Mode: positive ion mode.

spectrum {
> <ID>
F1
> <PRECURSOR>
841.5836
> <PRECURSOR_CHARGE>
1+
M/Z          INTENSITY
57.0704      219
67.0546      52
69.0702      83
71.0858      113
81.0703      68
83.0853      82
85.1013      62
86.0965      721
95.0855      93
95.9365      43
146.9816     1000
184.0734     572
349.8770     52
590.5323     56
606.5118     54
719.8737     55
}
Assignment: By mass alone: 95.0855 C7H11+, 86.0965 C5H12N+, 85.1013 C6H13+, 83.0853 C6H11+, 81.0703 C6H9+, 71.0858 C5H11+, 69.0702 C5H9+, 67.0546 C5H7+, 57.0704 C4H9+. No formula scored well. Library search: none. tR 7.7 min.

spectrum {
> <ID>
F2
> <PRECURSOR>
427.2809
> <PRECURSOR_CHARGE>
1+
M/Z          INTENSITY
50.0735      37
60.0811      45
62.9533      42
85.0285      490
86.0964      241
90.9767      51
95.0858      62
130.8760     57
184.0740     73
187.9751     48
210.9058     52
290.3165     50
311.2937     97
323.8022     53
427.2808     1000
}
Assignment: By mass alone: 95.0858 C7H11+, 86.0964 C5H12N+, 85.0285 C4H5O2+, 60.0811 C3H10N+. No formula scored well. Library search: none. tR 7.6 min.

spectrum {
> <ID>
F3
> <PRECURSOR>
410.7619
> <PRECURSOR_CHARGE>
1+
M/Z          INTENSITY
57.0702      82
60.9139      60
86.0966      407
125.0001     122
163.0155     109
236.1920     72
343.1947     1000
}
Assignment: By mass alone: 86.0966 C5H12N+, 57.0702 C4H9+. No formula scored well. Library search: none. tR 8.5 min.
